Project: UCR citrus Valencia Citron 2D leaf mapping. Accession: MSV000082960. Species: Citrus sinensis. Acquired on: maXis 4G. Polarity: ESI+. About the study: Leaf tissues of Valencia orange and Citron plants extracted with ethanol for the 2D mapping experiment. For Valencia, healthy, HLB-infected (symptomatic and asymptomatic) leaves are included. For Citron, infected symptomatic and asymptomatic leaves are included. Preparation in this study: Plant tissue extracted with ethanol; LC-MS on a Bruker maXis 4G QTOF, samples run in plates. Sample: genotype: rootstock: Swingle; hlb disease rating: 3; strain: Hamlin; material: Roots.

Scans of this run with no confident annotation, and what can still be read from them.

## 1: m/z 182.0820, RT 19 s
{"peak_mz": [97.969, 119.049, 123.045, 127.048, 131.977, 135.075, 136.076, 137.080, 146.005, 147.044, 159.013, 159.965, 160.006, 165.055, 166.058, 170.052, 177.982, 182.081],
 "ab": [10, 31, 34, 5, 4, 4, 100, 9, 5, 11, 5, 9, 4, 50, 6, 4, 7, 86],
 "ann": ["", "C8H7O+", "C7H7O2+", "", "", "", "C8H10NO+ tyrosine immonium", "", "", "C9H7O2+", "", "", "", "C9H9O3+", "", "", "", "C9H12NO3+ (precursor)"]}
-> Best structure, with high confidence: Tyrosine, NC(Cc1ccc(O)cc1)C(=O)O (C9H11NO3, [M+H]+). Likely class: Carboxylic acids and derivatives. A better scan would help confirm this.
Possible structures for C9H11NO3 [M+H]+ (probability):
  Tyrosine, NC(Cc1ccc(O)cc1)C(=O)O: 91%
  something else: 9%

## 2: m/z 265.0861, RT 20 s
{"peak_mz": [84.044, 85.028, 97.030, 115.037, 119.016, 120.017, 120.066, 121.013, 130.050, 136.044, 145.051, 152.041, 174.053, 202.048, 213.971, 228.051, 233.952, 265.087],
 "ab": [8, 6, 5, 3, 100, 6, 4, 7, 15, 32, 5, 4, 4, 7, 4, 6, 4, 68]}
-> Precursor loses C5H7NO3 to 136.044. Fragments with one fitting formula: 130.050 C5H8NO3+. No confident formula. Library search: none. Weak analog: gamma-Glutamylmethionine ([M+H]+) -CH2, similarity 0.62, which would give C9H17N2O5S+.

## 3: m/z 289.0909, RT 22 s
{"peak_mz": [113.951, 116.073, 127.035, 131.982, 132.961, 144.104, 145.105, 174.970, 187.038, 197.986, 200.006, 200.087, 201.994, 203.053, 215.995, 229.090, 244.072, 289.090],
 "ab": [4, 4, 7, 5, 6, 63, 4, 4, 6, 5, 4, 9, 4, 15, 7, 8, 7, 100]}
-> Ion formula C12H17O8+; adduct and structure open. A better scan would help confirm this.

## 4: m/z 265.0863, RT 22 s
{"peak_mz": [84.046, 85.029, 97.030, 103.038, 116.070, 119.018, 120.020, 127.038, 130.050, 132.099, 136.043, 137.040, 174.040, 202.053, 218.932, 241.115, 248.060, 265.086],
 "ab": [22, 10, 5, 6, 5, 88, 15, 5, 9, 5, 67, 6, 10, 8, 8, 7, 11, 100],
 "ann": ["C4H6NO+", "C4H5O2+", "C5H5O2+", "", "C5H10NO2+", "C4H7O2S+", "", "C6H7O3+", "C5H8NO3+", "", "C4H10NO2S+", "", "C6H8NO5+", "C8H12NO3S+", "", "", "C9H14NO5S+", "C9H17N2O5S+ (precursor)"]}
-> Tentative composition C9H17N2O5S+. Likely class: Carboxylic acids and derivatives.
Possible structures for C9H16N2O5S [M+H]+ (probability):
  Glutamyl-S-methylcysteine, CSCC(NC(=O)CCC(N)C(=O)O)C(=O)O: 20%
  NC(CCC(=O)NC(CCS)C(=O)O)C(=O)O (in silico): 3%
  something else: 77%

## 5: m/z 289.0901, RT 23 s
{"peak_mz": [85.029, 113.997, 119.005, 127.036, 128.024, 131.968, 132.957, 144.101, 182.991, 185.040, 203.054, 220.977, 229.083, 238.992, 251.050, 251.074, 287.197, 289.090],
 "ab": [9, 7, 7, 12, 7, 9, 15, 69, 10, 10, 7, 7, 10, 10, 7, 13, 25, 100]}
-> Ion formula C12H17O8+; adduct and structure open. A better scan would help confirm this. Some main peaks are unassigned, so the spectrum may be mixed.

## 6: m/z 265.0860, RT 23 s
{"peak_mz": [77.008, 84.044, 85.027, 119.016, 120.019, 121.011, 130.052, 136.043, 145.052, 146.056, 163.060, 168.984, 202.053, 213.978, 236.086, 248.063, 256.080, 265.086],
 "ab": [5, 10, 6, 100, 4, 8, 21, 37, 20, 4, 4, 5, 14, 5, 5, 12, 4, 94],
 "ann": ["", "C4H6NO+", "C4H5O2+", "C4H7O2S+", "", "C7H5S+", "", "C4H10NO2S+", "", "", "", "", "C8H12NO3S+", "", "", "", "", "C9H17N2O5S+ (precursor)"]}
-> [M+H]+ of C9H16N2O5S; a weak lead is Glutamyl-S-methylcysteine, CSCC(NC(=O)CCC(N)C(=O)O)C(=O)O or something close to it. Likely class: Carboxylic acids and derivatives.
Possible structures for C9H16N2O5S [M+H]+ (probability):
  Glutamyl-S-methylcysteine, CSCC(NC(=O)CCC(N)C(=O)O)C(=O)O: 21%
  CSCC(NC(=O)C(N)CCC(=O)O)C(=O)O (in silico): 4%
  NC(CCC(=O)NC(CCS)C(=O)O)C(=O)O (in silico): 3%
  something else: 72%

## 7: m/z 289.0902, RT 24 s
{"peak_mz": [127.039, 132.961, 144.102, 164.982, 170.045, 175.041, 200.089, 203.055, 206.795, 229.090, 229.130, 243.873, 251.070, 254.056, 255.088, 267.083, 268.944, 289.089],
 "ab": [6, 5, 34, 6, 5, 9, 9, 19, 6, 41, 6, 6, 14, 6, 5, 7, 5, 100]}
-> Ion formula C10H18NaO8+; adduct and structure open. A better scan would help confirm this.

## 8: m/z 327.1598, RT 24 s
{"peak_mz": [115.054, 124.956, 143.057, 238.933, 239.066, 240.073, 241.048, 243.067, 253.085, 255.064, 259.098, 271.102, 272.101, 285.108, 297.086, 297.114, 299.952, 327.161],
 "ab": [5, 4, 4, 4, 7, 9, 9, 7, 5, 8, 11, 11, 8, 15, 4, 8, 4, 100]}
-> Tentative composition C20H23O4+.
